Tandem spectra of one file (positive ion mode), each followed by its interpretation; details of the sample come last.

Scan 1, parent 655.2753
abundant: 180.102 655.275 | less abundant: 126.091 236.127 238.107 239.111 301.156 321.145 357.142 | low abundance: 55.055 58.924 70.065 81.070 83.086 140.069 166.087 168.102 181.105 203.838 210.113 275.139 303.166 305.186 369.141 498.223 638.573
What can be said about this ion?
Likely formula C34H40N4O8 ([M+Na]+, ion C34H40N4NaO8+). Another ion of the same compound would help confirm this. Confidence 0.81. Observed at 4.9 min.
Assigned peaks: m/z 55.055 C4H7+; m/z 70.065 C4H8N+; m/z 81.070 C6H9+; m/z 83.086 C6H11+; m/z 126.091 C7H12NO+; m/z 140.069 C5H11NNaO2+; m/z 166.087 C9H12NO2+; m/z 168.102 C9H14NO2+; m/z 180.102 C10H14NO2+; m/z 210.113 C11H16NO3+; m/z 236.127 C13H18NO3+; m/z 238.107 C12H16NO4+; m/z 275.139 C15H19N2O3+; m/z 305.186 C17H25N2O3+; m/z 655.275 C34H40N4NaO8+ precursor

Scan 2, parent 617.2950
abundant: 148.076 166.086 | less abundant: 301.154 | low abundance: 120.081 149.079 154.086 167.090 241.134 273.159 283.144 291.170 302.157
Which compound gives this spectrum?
Ion formula probably C34H41N4O7+. Another ion of the same compound would help confirm this. Confidence 0.54. Observed at 4.9 min.
Assigned peaks: m/z 148.076 C9H10NO+; m/z 166.086 C9H12NO2+; m/z 273.159 C16H21N2O2+; m/z 283.144 C17H19N2O2+; m/z 291.170 C16H23N2O3+; m/z 301.154 C17H21N2O3+

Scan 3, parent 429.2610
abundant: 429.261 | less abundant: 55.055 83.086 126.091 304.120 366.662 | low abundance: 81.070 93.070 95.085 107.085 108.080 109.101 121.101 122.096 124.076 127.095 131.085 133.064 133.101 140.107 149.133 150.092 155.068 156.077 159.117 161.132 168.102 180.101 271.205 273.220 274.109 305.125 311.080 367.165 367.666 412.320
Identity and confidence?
Composition C24H38NaO5+; not identified further. Another ion of the same compound would help confirm this. Observed at 4.8 min.

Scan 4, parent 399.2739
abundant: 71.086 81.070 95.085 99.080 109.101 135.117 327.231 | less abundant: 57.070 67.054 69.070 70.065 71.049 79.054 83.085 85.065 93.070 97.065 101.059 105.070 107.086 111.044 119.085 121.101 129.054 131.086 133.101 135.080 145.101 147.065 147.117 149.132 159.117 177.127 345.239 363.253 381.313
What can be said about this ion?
Losses from the precursor: 2 H2O to 363.253. Small ions: 159.117 C12H15+, 149.132 C11H17+, 147.117 C11H15+, 145.101 C11H13+, 135.117 C10H15+, 133.101 C10H13+, 131.086 C10H11+, 121.101 C9H13+, 119.085 C9H11+, 109.101 C8H13+, 107.086 C8H11+, 105.070 C8H9+, 99.080 C6H11O+, 95.085 C7H11+, 93.070 C7H9+, 85.065 C5H9O+, 83.085 C6H11+, 81.070 C6H9+, 79.054 C6H7+, 71.086 C5H11+, 71.049 C4H7O+, 70.065 C4H8N+, 69.070 C5H9+, 67.054 C5H7+, 57.070 C4H9+. Possible markers: 70.065 (proline immonium). Observed at 5.0 min.

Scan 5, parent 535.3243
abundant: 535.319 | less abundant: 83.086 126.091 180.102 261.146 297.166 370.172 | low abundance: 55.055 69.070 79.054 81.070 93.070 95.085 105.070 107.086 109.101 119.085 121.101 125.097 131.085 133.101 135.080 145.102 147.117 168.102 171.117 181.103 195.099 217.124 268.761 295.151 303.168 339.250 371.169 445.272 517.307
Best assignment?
Small ions: 171.117 C13H15+, 147.117 C11H15+, 145.102 C11H13+, 133.101 C10H13+, 131.085 C10H11+, 125.097 C8H13O+, 121.101 C9H13+, 119.085 C9H11+, 109.101 C8H13+, 107.086 C8H11+, 105.070 C8H9+, 95.085 C7H11+, 93.070 C7H9+, 83.086 C6H11+, 81.070 C6H9+, 79.054 C6H7+, 69.070 C5H9+, 55.055 C4H7+. Observed at 4.8 min.

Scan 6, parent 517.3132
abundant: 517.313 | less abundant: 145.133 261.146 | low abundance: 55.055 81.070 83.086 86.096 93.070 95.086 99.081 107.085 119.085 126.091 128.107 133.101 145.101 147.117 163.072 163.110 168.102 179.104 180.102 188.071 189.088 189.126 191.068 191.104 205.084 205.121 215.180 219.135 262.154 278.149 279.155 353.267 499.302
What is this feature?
Losses from the precursor: H2O to 499.302. Small ions: 147.117 C11H15+, 145.101 C11H13+, 133.101 C10H13+, 126.091 C7H12NO+, 119.085 C9H11+, 107.085 C8H11+, 99.081 C6H11O+, 95.086 C7H11+, 93.070 C7H9+, 86.096 C5H12N+, 83.086 C6H11+, 81.070 C6H9+, 55.055 C4H7+. Possible markers: 86.096 (leucine or isoleucine immonium). Observed at 4.8 min.

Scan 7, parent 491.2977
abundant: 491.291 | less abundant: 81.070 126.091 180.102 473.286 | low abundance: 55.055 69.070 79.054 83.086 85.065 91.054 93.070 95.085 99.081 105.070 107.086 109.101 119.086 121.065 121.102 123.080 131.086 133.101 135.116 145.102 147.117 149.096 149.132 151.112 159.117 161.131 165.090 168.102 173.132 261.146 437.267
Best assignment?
Losses from the precursor: H2O to 473.286, 3 H2O to 437.267. Small ions: 173.132 C13H17+, 159.117 C12H15+, 151.112 C10H15O+, 149.132 C11H17+, 147.117 C11H15+, 145.102 C11H13+, 135.116 C10H15+, 133.101 C10H13+, 131.086 C10H11+, 121.102 C9H13+, 119.086 C9H11+, 109.101 C8H13+, 107.086 C8H11+, 105.070 C8H9+, 99.081 C6H11O+, 95.085 C7H11+, 93.070 C7H9+, 91.054 C7H7+, 85.065 C5H9O+, 83.086 C6H11+, 81.070 C6H9+, 79.054 C6H7+, 69.070 C5H9+, 55.055 C4H7+. Possible markers: 91.054 (benzyl or tropylium). Tentative formulas, best first: C23H43N2O9+ (score 0.13, explains 92%). Observed at 4.9 min.

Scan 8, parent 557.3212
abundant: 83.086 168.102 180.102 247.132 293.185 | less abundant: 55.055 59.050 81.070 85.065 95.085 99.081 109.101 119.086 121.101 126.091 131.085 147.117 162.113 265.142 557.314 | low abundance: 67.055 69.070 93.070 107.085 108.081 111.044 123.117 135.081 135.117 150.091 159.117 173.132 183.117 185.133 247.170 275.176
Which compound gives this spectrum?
Small ions: 173.132 C13H17+, 162.113 C7H16NO3+, 159.117 C12H15+, 147.117 C11H15+, 135.117 C10H15+, 135.081 C9H11O+, 131.085 C10H11+, 126.091 C7H12NO+, 123.117 C9H15+, 121.101 C9H13+, 119.086 C9H11+, 109.101 C8H13+, 108.081 C7H10N+, 107.085 C8H11+, 99.081 C6H11O+, 95.085 C7H11+, 93.070 C7H9+, 85.065 C5H9O+, 83.086 C6H11+, 81.070 C6H9+, 69.070 C5H9+, 67.055 C5H7+, 59.050 C3H7O+, 55.055 C4H7+. Tentative formulas, best first: C31H45N2O7+ (score 0.39, explains 96%). Observed at 4.8 min.

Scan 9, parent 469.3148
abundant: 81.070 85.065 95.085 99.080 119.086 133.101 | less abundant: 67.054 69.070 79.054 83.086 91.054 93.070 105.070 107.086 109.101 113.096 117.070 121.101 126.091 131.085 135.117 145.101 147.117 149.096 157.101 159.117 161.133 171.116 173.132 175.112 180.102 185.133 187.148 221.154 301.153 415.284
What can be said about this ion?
Ion formula probably C26H45O7+. Another ion of the same compound would help confirm this. Confidence 0.66. Observed at 4.9 min.
Assigned peaks: m/z 67.054 C5H7+; m/z 69.070 C5H9+; m/z 79.054 C6H7+; m/z 81.070 C6H9+; m/z 83.086 C6H11+; m/z 85.065 C5H9O+; m/z 91.054 C7H7+; m/z 93.070 C7H9+; m/z 95.085 C7H11+; m/z 99.080 C6H11O+; m/z 105.070 C8H9+; m/z 107.086 C8H11+; m/z 109.101 C8H13+; m/z 113.096 C7H13O+; m/z 117.070 C9H9+; m/z 119.086 C9H11+; m/z 121.101 C9H13+; m/z 131.085 C10H11+; m/z 133.101 C10H13+; m/z 135.117 C10H15+; m/z 145.101 C11H13+; m/z 147.117 C11H15+; m/z 149.096 C10H13O+; m/z 157.101 C12H13+; m/z 159.117 C12H15+; m/z 161.133 C12H17+; m/z 171.116 C13H15+; m/z 173.132 C13H17+; m/z 175.112 C12H15O+; m/z 185.133 C14H17+; m/z 187.148 C14H19+; m/z 221.154 C14H21O2+; m/z 415.284 C26H39O4+ (loss of 3 H2O)

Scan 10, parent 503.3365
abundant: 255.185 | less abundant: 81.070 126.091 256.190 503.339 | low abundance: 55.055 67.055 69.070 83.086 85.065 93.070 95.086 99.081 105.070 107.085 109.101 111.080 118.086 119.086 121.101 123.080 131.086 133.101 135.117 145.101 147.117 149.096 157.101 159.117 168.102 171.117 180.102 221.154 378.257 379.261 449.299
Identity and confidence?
Composition C30H47O6+; not identified further. A better scan would help confirm this. Much of the strong signal is not assigned to this ion. Observed at 4.9 min.

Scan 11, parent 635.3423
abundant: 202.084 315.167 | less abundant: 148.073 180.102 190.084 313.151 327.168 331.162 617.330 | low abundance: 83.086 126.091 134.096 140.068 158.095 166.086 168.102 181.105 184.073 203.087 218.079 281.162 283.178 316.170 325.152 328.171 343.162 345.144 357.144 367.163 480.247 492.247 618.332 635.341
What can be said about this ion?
Ion formula probably C33H48N4NaO7+. Confidence 0.69. Observed at 4.8 min.
Assigned peaks: m/z 140.068 C5H11NNaO2+; m/z 148.073 C7H11NNaO+; m/z 180.102 C10H14NO2+; m/z 190.084 C9H13NNaO2+; m/z 202.084 C10H13NNaO2+; m/z 357.144 C19H21N2O5+; m/z 480.247 C25H35N3NaO5+ (loss of C8H13NO2); m/z 617.330 C33H46N4NaO6+ (loss of H2O); m/z 635.341 C33H48N4NaO7+ precursor

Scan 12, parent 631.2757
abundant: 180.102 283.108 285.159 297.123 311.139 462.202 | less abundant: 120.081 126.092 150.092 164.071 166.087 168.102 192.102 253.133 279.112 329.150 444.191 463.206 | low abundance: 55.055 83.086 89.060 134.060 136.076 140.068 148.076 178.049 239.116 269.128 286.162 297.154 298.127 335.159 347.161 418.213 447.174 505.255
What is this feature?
Small ions: 150.092 C9H12NO+, 126.092 C7H12NO+, 120.081 C8H10N+. Possible markers: 120.081 (phenylalanine immonium). Observed at 4.9 min.

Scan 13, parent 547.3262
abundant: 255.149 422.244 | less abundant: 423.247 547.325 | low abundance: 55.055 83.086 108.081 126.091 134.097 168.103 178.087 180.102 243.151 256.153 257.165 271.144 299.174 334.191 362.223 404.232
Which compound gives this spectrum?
Likely formula C32H42N4O4 ([M+H]+, ion C32H43N4O4+). Confidence 0.79. Observed at 4.9 min.
Assigned peaks: m/z 83.086 C6H11+; m/z 255.149 C16H19N2O+; m/z 271.144 C16H19N2O2+; m/z 422.244 C25H32N3O3+ (loss of C7H11NO); m/z 547.325 C32H43N4O4+ precursor

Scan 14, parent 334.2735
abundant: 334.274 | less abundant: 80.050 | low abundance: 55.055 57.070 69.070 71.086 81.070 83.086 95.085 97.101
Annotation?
[M]+ of C21H36NO2; probably 16-pyridin-1-ium-1-ylhexadecanoic acid, O=C(O)CCCCCCCCCCCCCCC[n+]1ccccc1 or a near isomer. Confidence 0.73. Observed at 5.0 min.
Possible structures for C21H36NO2 [M]+ (probability): 16-pyridin-1-ium-1-ylhexadecanoic acid, O=C(O)CCCCCCCCCCCCCCC[n+]1ccccc1, p=73%; something else, p=27%
Assigned peaks: m/z 57.070 C4H9+; m/z 69.070 C5H9+; m/z 80.050 C5H6N+; m/z 83.086 C6H11+; m/z 334.274 C21H36NO2+ precursor

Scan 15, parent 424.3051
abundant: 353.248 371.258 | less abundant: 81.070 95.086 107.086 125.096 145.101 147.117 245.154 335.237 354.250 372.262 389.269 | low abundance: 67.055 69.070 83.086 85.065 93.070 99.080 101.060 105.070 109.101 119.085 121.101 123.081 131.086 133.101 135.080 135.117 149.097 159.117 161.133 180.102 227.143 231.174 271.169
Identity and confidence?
[M+NH4]+ of C24H38O5; probably CC(CCC(=O)O)C1CCC2C3C(=O)C(O)C4CC(O)CCC4(C)C3CCC12C or a near isomer. Class: Steroids and steroid derivatives. Confidence 0.71. Observed at 4.8 min.
Possible structures for C24H38O5 [M+NH4]+ (probability): CC(CCC(=O)O)C1CCC2C3C(=O)C(O)C4CC(O)CCC4(C)C3CCC12C, p=11%; something else, p=89%
Assigned peaks: m/z 67.055 C5H7+; m/z 69.070 C5H9+; m/z 81.070 C6H9+; m/z 83.086 C6H11+; m/z 85.065 C5H9O+; m/z 93.070 C7H9+; m/z 95.086 C7H11+; m/z 99.080 C6H11O+; m/z 101.060 C5H9O2+; m/z 105.070 C8H9+; m/z 107.086 C8H11+; m/z 109.101 C8H13+; m/z 119.085 C9H11+; m/z 121.101 C9H13+; m/z 123.081 C8H11O+; m/z 125.096 C8H13O+; m/z 131.086 C10H11+; m/z 133.101 C10H13+; m/z 135.080 C9H11O+; m/z 135.117 C10H15+; m/z 145.101 C11H13+; m/z 147.117 C11H15+; m/z 149.097 C10H13O+; m/z 159.117 C12H15+; m/z 161.133 C12H17+; m/z 180.102 C10H14NO2+; m/z 227.143 C16H19O+ (loss of C8H23NO4); m/z 231.174 C16H23O+ (loss of C8H19NO4); m/z 335.237 C24H31O+ (loss of H11NO4); m/z 353.248 C24H33O2+ (loss of H9NO3); m/z 371.258 C24H35O3+ (loss of 2 H2O + NH3); m/z 389.269 C24H37O4+ (loss of H2O + NH3)

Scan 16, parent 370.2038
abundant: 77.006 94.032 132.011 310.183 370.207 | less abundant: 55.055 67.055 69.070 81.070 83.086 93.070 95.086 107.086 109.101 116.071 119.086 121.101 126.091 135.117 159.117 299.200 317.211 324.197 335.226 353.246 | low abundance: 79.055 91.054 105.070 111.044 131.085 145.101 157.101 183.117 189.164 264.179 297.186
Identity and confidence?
Ion formula probably C19H32NO4S+. Confidence 0.80. Observed at 5.0 min.
Assigned peaks: m/z 55.055 C4H7+; m/z 67.055 C5H7+; m/z 69.070 C5H9+; m/z 77.006 C2H5OS+; m/z 79.055 C6H7+; m/z 81.070 C6H9+; m/z 83.086 C6H11+; m/z 91.054 C7H7+; m/z 93.070 C7H9+; m/z 94.032 C2H8NOS+; m/z 95.086 C7H11+; m/z 105.070 C8H9+; m/z 107.086 C8H11+; m/z 109.101 C8H13+; m/z 111.044 C6H7O2+; m/z 116.071 C5H10NO2+; m/z 119.086 C9H11+; m/z 121.101 C9H13+; m/z 126.091 C7H12NO+; m/z 131.085 C10H11+; m/z 132.011 C4H6NO2S+; m/z 135.117 C10H15+; m/z 145.101 C11H13+; m/z 157.101 C12H13+; m/z 159.117 C12H15+; m/z 183.117 C14H15+ (loss of C5H17NO4S); m/z 189.164 C14H21+ (loss of C5H11NO4S); m/z 264.179 C16H26NS+ (loss of C3H6O4); m/z 310.183 C17H28NO2S+ (loss of C2H4O2); m/z 370.207 C19H32NO4S+ precursor

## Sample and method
Sample origin: Homo sapiens
Acquired on: Q Exactive
Treatment: stored dry (no buffer)
Material: stool
Method: C18 RP UHPLC positive, Q Exactive
Dataset: Neurogerm Core buffer-stored samples.
